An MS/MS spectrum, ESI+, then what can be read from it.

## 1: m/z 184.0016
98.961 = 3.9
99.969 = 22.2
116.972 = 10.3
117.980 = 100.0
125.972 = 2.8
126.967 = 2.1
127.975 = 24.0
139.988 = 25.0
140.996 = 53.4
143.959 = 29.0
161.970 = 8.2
Likely inorganic or metal-containing ion. Observed at 440 s. Energy setting: 30.

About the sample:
Organism: Lacticaseibacillus casei
Instrument: Thermo Orbitrap Exploris 120
Run details: time: 2 hours; dose: 1.5 mM; material: bacterial cells; medium: MRS; method: positive ion mode, reversed phase; genotype: wild type; treatment: hydrogen peroxide oxidative stress
Title: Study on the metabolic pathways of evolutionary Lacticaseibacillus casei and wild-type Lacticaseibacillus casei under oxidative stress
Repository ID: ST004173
